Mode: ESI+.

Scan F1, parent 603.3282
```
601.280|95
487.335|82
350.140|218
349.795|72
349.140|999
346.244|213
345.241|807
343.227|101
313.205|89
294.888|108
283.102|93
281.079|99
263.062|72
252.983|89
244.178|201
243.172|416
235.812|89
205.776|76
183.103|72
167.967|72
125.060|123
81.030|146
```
Fragments with one fitting formula: 125.060 C7H9O2+. Elutes at 529 s.

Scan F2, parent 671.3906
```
591.130|67
479.857|57
429.124|143
418.072|58
350.146|239
349.141|999 (C18H17N6O2+)
348.308|58
347.259|119 (C22H35O3+)
347.091|69 (C21H15O5+)
346.274|78 (C22H36NO2+)
346.241|253
345.239|652
336.816|61
324.712|61
294.943|57
285.044|63
260.103|83 (C13H14N3O3+)
259.094|69 (C11H11N6O2+)
243.171|113 (C12H23N2O3+)
184.102|57
125.058|192 (C5H7N3O+•)
81.031|303 (C3H3N3+•)
```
Tentative composition C38H51N6O5+. Estimated probability 0.52. Elutes at 296 s.

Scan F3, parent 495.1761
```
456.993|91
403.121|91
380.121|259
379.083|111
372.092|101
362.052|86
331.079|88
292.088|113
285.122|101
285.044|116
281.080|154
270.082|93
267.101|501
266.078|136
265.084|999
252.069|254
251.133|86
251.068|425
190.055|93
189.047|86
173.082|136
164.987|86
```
Tentative formulas, best first: C18H31N4O10S+ 0.12. Elutes at 296 s.

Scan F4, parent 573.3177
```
548.037|45
419.457|75
411.154|50
379.071|82
356.108|50
349.140|943 (C20H22NaO4+)
347.246|60
346.249|225
345.238|999 (C20H34NaO3+)
344.047|43
332.787|46
278.899|44
269.079|56 (C14H14NaO4+)
261.188|56
244.173|55
243.171|284 (C15H24NaO+)
243.117|44 (C19H15+)
167.038|43
147.117|129 (C11H15+)
125.057|294 (C5H10NaO2+)
124.877|52
81.030|178 (C3H6NaO+)
```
Tentative composition C34H46NaO6+. Estimated probability 0.57. Elutes at 324 s.

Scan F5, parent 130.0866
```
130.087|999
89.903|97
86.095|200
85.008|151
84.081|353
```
Ion C6H12NO2+, likely [M+H]+ of C6H11NO2; structure open. Elutes at 491 s.

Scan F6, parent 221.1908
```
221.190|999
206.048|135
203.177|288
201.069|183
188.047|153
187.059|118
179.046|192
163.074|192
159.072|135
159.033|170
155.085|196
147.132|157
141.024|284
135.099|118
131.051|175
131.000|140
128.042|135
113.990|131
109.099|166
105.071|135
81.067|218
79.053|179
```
Ion formula C15H25O+; adduct and structure open. This scan alone may not settle the call. Some main peaks are unassigned, so the spectrum may be mixed. Elutes at 378 s.

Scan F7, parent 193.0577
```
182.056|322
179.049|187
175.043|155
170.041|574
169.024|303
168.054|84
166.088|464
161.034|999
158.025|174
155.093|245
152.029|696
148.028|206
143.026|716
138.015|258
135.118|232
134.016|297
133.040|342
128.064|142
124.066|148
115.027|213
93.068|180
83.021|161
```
No annotation. Elutes at 296 s.

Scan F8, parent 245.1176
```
245.117|888 (precursor)
239.000|52
229.211|62
229.083|79
222.080|62
221.151|110
219.077|67
214.092|60
201.062|56
198.056|52
191.046|81
190.056|84
189.055|999 (C11H9O3+ (loss of C4H8))
187.044|83
182.043|64
177.055|103 (C10H9O3+ (loss of C5H8))
175.041|94
169.079|52
132.054|140
131.051|421
115.968|57
103.056|59
```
Tentatively Osthole, COc1ccc2ccc(=O)oc2c1CC=C(C)C or a related isomer (C15H16O3, [M+H]+). Likely class: Coumarins and derivatives. Estimated probability 0.52. Elutes at 561 s.
Chance of each structure for C15H16O3 [M+H]+: Osthole, COc1ccc2ccc(=O)oc2c1CC=C(C)C, p=0.32; 7-methoxy-8-pent-2-enylchromen-2-one, CCC=CCc1c(OC)ccc2ccc(=O)oc12, p=0.06; none of these, p=0.62

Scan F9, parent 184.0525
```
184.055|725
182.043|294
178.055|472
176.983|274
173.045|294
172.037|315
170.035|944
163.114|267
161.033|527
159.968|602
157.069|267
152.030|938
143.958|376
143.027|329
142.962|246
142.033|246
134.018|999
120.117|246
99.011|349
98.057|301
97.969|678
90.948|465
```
No confident match or formula. Elutes at 242 s.

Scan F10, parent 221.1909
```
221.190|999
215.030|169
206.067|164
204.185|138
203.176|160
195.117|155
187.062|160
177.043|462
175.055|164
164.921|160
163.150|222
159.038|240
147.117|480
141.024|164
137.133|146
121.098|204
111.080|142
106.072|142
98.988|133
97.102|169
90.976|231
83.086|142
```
Tentative composition C15H25O+. Some main peaks are unassigned, so the spectrum may be mixed. Elutes at 498 s.

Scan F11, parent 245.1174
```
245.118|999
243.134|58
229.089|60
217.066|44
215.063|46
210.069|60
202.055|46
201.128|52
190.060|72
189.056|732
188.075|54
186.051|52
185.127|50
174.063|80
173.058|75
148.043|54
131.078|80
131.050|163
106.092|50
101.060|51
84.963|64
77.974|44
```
Ion formula C15H17O3+; adduct and structure open. Elutes at 495 s.

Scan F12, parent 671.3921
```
559.070|98
539.072|61
538.858|64
440.678|75
433.101|64
392.052|61
378.942|74
350.142|117 (C24H18N2O+•)
349.144|999
349.044|62
346.245|152 (C15H32N5O4+)
346.203|61 (C21H24N5+)
345.244|259 (C22H33O3+)
326.265|59
262.926|59
244.183|94
243.177|155
205.012|70
161.130|62
152.041|62
140.942|62
81.035|78
```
Tentatively COc1ccc(C23CCC(CN(C(=O)C4CCC(OC(=O)N5CC(O)C5)CC4)c4nccc(-c5cnn(C(C)C)c5)n4)(CC2)CC3)cc1C or a related isomer (C38H50N6O5, [M+H]+). Estimated probability 0.52. Elutes at 498 s.

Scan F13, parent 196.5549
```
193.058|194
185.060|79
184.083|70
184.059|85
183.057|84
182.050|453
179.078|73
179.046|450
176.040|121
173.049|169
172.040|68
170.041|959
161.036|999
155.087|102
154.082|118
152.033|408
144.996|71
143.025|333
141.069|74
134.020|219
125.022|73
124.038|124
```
Unassigned. Elutes at 214 s.

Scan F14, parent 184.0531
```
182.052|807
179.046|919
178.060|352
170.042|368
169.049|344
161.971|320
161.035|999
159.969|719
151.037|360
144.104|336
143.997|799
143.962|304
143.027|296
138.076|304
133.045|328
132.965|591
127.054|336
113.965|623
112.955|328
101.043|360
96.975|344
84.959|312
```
Fragments with one fitting formula: 127.054 C10H7+. Elutes at 479 s.

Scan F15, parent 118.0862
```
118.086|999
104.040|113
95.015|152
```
Tentative composition C5H12NO2+. Another ion of the same compound would help confirm this. Elutes at 453 s.

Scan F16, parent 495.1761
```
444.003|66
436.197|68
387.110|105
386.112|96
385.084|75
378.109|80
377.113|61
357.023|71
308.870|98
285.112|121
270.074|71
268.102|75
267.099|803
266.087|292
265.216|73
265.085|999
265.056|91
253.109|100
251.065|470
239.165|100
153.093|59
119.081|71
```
Tentative formulas, best first: C18H31N4O10S+ 0.15. Fragments with one fitting formula: 119.081 C4H11N2O2+. Elutes at 246 s.

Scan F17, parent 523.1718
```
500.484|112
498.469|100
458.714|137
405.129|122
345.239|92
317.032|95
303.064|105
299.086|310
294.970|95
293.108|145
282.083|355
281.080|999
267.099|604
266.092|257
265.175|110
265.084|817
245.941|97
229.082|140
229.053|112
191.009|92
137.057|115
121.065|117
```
Tentative formulas, best first: C22H32N2NaO9S+ 0.13. Fragments with one fitting formula: 121.065 C8H9O+. Elutes at 376 s.

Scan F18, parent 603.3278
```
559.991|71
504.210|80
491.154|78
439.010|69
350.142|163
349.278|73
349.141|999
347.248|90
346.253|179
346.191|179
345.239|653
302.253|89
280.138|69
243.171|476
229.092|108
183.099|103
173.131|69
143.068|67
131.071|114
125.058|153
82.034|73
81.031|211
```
Fragments with one fitting formula: 131.071 C6H11O3+. Elutes at 562 s.

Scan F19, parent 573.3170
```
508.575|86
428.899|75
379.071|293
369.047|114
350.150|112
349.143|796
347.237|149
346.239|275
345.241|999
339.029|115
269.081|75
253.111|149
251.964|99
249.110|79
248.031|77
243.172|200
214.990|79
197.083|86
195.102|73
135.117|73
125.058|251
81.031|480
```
Fragments with one fitting formula: 135.117 C10H15+. Elutes at 388 s.

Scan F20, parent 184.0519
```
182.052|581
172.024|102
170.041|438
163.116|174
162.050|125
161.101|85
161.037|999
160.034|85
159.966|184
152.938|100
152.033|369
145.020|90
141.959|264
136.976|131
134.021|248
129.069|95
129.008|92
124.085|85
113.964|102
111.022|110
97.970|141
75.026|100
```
No annotation. Elutes at 280 s.

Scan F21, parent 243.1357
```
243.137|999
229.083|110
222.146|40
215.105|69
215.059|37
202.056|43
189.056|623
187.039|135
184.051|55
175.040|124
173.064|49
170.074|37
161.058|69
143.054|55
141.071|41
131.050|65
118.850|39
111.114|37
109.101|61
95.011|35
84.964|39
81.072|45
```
Mass differences fit C2H4 to 215.105. Fragments with one fitting formula: 109.101 C8H13+. Elutes at 402 s.

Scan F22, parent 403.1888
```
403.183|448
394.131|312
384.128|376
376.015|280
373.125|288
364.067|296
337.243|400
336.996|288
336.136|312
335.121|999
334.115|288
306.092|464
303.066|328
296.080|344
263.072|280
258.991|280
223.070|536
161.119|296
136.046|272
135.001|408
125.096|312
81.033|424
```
Fragments with one fitting formula: 125.096 C8H13O+. Elutes at 445 s.

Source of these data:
Instrument: maXis 4G
This injection: method: maXis 4G LC-MS; run type: blank
Study: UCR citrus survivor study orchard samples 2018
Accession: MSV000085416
